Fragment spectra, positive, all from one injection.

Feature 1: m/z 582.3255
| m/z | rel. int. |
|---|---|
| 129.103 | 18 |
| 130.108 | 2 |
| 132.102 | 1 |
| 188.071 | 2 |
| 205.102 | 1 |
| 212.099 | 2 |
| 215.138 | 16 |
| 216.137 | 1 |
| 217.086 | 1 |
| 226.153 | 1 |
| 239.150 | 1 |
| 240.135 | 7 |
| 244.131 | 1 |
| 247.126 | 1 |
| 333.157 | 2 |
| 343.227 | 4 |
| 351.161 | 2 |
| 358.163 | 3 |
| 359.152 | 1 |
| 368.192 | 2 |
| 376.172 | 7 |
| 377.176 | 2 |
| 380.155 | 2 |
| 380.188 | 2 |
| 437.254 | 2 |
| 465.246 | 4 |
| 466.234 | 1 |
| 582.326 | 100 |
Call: C26H44N7O8+; most likely C26H43N7O8 as [M+H]+. No structure assigned. Confidence 0.82. RT = 65 s.
Candidates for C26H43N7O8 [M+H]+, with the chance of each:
- 15% CC(C)C(NC(=O)C1CCCN1C(=O)C(CCCCN)NC(=O)C(CCC(N)=O)NC(=O)C1CCC(=O)N1)C(=O)O (in silico)
- 85% none of these

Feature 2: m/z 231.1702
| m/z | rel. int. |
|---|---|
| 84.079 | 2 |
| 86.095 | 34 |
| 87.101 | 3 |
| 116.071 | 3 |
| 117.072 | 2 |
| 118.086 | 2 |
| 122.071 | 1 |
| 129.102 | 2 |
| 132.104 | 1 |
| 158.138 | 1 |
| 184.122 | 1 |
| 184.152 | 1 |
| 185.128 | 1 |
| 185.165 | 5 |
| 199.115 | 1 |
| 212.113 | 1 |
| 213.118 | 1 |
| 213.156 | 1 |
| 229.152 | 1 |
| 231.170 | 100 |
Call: C11H23N2O3+; most likely C11H22N2O3 as [M+H]+. No structure assigned. Confidence 0.98. RT = 54 s.
Candidates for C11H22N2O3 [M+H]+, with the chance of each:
- 30% CCCCNCC(=O)NC(C(=O)O)C(C)C
- 12% Leucylvaline, CC(C)CC(N)C(=O)NC(C(=O)O)C(C)C
- 7% H-Ile-Val-OH, CCC(C)C(N)C(=O)NC(C(=O)O)C(C)C
- 4% Valylleucine, CC(C)CC(NC(=O)C(N)C(C)C)C(=O)O
- 47% none of these

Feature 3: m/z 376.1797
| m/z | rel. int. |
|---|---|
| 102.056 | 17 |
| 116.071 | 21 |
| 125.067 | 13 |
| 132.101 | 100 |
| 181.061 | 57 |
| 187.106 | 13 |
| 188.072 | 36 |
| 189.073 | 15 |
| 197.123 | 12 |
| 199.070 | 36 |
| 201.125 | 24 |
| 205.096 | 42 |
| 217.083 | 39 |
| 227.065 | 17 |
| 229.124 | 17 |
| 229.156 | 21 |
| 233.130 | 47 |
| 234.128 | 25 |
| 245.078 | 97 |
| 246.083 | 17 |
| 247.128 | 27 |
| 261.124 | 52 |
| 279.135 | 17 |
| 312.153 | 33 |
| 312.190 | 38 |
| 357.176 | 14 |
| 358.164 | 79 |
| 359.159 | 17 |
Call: Fragments with one fitting formula: 116.071 C5H10NO2+, 102.056 C4H8NO2+. RT = 66 s

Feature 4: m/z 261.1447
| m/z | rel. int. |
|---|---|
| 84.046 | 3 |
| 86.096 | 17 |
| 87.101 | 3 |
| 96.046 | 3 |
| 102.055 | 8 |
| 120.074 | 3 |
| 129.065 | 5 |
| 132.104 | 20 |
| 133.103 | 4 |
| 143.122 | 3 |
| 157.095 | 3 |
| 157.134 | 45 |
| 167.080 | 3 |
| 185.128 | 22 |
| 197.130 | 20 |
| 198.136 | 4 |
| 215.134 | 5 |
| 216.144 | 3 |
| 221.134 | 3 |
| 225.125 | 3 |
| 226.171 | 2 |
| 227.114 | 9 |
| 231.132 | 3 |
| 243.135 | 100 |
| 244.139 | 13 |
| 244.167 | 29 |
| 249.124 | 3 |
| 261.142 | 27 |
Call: [M+H]+ of C11H20N2O5; probably gamma-Glutamylleucine, CC(C)CC(NC(=O)CCC(N)C(=O)O)C(=O)O or a near isomer. Confidence 0.75. RT = 48 s.
Candidates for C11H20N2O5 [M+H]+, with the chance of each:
- 43% gamma-Glutamylleucine, CC(C)CC(NC(=O)CCC(N)C(=O)O)C(=O)O
- 57% none of these

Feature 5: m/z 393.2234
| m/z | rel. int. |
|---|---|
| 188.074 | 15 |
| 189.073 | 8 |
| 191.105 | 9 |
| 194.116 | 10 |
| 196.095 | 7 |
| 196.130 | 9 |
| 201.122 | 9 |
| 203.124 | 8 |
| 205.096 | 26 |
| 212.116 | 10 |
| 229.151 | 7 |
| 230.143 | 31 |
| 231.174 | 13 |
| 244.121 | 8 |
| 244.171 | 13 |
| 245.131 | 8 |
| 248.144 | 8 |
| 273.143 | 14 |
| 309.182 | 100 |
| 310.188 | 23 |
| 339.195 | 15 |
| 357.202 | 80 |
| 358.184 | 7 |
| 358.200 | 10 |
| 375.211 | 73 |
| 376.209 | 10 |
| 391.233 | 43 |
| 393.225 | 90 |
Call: Best ion formula, uncertain: C17H33N2O8+. A better scan would help confirm this. Confidence 0.88. RT = 66 s

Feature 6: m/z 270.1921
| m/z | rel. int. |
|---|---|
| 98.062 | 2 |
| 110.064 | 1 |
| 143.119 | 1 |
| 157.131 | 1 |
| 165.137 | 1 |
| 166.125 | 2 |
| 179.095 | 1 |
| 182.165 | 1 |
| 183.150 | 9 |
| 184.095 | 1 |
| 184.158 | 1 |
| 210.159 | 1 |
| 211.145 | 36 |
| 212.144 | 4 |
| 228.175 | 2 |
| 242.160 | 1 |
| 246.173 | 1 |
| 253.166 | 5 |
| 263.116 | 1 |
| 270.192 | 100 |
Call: Tentatively cyclo(L-Leu-Arg), CC(C)CC1NC(=O)C(CCCNC(=N)N)NC1=O or a related isomer (C12H23N5O2, [M+H]+). Confidence 0.50. RT = 59 s.
Candidates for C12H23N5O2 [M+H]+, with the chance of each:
- 36% cyclo(L-Leu-Arg), CC(C)CC1NC(=O)C(CCCNC(=N)N)NC1=O
- 8% CCC(C)C1NC(=O)C(CCCNC(=N)N)NC1=O (in silico)
- 56% none of these

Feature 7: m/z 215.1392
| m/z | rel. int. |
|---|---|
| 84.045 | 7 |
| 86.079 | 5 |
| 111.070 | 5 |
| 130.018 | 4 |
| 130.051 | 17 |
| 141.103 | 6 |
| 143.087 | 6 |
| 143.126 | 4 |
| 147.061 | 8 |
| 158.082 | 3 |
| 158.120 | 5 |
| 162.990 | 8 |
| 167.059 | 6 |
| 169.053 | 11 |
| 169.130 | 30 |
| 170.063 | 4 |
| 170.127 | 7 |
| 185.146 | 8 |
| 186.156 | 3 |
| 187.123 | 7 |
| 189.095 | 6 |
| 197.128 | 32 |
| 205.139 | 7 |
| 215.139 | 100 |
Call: Best ion formula, uncertain: C10H19N2O3+. RT = 63 s

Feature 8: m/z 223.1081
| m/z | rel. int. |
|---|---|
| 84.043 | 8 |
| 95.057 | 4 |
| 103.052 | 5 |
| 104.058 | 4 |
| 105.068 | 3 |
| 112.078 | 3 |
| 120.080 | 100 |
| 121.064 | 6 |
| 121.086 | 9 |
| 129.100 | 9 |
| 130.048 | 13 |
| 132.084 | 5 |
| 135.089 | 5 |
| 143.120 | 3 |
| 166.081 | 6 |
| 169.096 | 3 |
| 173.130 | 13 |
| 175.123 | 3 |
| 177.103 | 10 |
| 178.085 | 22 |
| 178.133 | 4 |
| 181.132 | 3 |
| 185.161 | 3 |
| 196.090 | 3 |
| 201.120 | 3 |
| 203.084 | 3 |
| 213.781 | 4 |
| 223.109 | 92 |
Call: C11H15N2O3+; most likely C11H14N2O3 as [M+H]+. No structure assigned. Confidence 0.83. RT = 48 s.
Candidates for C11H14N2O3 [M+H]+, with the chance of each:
- 24% Glycyl-phenylalanine, NCC(=O)NC(Cc1ccccc1)C(=O)O
- 6% 2-(methylcarbamoylamino)-3-phenylpropanoic acid, CNC(=O)NC(Cc1ccccc1)C(=O)O
- 70% none of these

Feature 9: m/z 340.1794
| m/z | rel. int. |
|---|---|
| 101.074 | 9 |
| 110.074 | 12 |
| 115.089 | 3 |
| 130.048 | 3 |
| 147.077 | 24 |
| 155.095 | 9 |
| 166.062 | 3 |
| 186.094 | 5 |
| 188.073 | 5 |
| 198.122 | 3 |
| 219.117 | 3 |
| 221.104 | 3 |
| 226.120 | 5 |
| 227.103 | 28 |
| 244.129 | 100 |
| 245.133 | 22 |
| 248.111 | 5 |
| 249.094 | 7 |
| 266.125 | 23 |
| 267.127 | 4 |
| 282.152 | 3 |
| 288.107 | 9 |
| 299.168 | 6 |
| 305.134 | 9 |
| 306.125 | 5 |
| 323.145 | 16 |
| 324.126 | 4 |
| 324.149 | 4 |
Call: Tentatively Alogliptin, Cn1c(=O)cc(N2CCCC(N)C2)n(Cc2ccccc2C#N)c1=O or a related isomer (C18H21N5O2, [M+H]+). A better scan would help confirm this. Confidence 0.58. RT = 68 s.
Candidates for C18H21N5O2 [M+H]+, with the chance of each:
- 31% Alogliptin, Cn1c(=O)cc(N2CCCC(N)C2)n(Cc2ccccc2C#N)c1=O
- 69% none of these

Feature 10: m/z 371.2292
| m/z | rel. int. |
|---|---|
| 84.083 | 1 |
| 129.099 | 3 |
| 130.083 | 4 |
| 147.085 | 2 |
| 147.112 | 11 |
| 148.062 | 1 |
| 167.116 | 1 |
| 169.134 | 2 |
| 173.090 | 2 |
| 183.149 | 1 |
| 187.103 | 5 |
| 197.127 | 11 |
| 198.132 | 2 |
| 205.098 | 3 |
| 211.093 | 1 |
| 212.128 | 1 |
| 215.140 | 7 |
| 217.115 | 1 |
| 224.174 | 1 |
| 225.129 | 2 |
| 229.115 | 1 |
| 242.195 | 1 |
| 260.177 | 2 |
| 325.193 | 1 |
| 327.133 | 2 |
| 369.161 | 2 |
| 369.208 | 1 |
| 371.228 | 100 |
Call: Best ion formula, uncertain: C17H31N4O5+. A better scan would help confirm this. Confidence 0.77. RT = 57 s

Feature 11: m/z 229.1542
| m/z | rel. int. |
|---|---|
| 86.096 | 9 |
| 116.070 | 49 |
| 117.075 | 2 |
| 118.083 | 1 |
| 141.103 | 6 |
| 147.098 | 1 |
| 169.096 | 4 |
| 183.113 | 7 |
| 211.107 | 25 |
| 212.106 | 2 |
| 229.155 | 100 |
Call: Best ion formula, uncertain: C11H21N2O3+. Confidence 0.69. RT = 58 s.
Candidates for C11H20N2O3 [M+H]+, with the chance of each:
- 13% H-Ile-Pro-OH, CCC(C)C(N)C(=O)N1CCCC1C(=O)O
- 11% Leucylproline, CC(C)CC(N)C(=O)N1CCCC1C(=O)O
- 76% none of these

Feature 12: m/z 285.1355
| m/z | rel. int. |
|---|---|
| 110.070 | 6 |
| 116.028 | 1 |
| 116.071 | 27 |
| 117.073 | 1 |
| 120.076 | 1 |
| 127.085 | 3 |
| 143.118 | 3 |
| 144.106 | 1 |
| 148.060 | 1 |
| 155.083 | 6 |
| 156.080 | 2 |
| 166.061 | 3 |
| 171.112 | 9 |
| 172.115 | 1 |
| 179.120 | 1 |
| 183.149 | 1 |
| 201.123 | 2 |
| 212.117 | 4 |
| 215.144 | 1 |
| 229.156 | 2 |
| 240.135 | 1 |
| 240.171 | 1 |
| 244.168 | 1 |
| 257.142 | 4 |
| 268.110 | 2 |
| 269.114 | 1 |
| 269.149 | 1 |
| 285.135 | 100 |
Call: Tentatively CYCLO(-HIS-PHE), O=C1NC(Cc2cnc[nH]2)C(=O)NC1Cc1ccccc1 or a related isomer (C15H16N4O2, [M+H]+). Confidence 0.58. RT = 65 s.
Candidates, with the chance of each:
- 58% CYCLO(-HIS-PHE), O=C1NC(Cc2cnc[nH]2)C(=O)NC1Cc1ccccc1 as [M+H]+
- 3% Phe-his, NC(Cc1ccccc1)C(=O)NC(Cc1cnc[nH]1)C(=O)O as [M+H-H2O]+
- 39% none of these

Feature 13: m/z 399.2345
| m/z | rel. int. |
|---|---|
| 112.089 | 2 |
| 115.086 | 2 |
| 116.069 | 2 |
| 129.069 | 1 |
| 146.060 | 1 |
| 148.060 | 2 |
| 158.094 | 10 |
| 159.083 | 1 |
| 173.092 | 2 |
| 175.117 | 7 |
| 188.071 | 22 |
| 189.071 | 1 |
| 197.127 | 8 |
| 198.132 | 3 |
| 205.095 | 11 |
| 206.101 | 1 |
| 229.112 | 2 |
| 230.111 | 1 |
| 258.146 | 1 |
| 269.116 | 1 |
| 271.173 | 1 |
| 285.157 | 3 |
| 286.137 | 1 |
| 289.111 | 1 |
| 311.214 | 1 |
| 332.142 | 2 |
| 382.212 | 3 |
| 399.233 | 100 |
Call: Fragments with one fitting formula: 116.069 C5H10NO2+, 115.086 C5H11N2O+. RT = 70 s

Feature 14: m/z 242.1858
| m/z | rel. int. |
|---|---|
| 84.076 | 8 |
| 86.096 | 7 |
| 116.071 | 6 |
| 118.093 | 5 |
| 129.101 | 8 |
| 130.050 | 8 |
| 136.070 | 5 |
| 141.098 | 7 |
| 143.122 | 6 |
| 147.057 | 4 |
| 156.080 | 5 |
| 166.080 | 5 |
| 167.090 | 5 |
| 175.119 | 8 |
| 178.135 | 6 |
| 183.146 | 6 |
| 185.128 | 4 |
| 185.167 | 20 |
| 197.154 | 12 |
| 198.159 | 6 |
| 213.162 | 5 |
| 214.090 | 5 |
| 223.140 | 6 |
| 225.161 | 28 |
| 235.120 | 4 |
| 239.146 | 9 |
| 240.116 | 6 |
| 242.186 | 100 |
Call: Composition C12H24N3O2+; not identified further. A better scan would help confirm this. RT = 60 s

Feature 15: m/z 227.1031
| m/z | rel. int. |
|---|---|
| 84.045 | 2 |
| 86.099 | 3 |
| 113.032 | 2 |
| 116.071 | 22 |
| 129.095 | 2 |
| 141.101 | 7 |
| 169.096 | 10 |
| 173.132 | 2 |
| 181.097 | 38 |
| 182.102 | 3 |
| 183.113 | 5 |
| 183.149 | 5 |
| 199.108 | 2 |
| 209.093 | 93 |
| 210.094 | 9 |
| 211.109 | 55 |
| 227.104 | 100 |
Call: Best ion formula, uncertain: C10H15N2O4+. Confidence 0.66. RT = 53 s.
Candidates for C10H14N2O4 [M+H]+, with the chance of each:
- 35% Cyclo(Pro-Glu), O=C(O)CCC1NC(=O)C2CCCN2C1=O
- 65% none of these

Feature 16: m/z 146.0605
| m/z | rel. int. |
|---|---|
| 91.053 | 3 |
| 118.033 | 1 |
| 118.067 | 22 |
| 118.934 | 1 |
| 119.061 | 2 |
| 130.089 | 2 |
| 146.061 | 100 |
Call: Best ion formula, uncertain: C9H8NO+. A better scan would help confirm this. RT = 64 s

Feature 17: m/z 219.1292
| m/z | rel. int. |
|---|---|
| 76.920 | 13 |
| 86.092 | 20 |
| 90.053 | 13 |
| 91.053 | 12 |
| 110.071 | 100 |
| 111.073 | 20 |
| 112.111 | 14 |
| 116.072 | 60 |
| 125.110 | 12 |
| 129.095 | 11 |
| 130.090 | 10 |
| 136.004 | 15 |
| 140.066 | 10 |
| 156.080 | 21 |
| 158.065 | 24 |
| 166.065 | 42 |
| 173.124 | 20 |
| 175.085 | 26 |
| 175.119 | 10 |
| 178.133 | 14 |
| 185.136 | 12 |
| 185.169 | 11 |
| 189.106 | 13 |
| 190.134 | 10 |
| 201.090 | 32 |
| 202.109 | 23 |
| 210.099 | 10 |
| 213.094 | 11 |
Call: Losses from the precursor: CH2O2 to 173.124. Fragments with one fitting formula: 112.111 C7H14N+. RT = 52 s

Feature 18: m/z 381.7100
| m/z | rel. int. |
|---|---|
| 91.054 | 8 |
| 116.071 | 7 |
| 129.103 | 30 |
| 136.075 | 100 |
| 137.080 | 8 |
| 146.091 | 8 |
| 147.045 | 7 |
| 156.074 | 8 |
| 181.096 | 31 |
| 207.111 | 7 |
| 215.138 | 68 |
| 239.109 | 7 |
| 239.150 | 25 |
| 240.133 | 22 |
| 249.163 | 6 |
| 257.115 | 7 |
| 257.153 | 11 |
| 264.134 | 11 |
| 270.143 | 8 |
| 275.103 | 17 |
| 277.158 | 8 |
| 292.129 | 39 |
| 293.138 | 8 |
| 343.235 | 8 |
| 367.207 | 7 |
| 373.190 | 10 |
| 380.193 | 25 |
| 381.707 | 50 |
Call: Fragments with one fitting formula: 116.071 C5H10NO2+. RT = 60 s

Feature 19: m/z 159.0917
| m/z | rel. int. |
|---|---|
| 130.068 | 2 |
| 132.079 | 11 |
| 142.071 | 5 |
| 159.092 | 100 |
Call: C10H11N2+; most likely C10H10N2 as [M+H]+. No structure assigned. A better scan would help confirm this. Confidence 0.87. RT = 67 s.
Candidates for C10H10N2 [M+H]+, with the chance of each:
- 28% 1,5-Naphthalenediamine, Nc1cccc2c(N)cccc12
- 11% 1,2,3,4-tetrahydropyrrolo[2,3-b]indole, c1ccc2c3c([nH]c2c1)NCC3
- 6% 2-(1H-indol-3-yl)ethanimine, N=CCc1c[nH]c2ccccc12
- 3% 1,2,3,4-tetrahydroisoquinoline-3-carbonitrile, N#CC1Cc2ccccc2CN1
- 52% none of these

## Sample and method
Sample origin: Staphylococcus epidermidis
Mass spectrometer: maXis
Medium: Tryptic Soy Broth
Setting: healthy human skin isolate
Extract: methanol
Material: bacterial culture supernatant extract
Dataset: Staphylococcus healthy skin isolates
Accession: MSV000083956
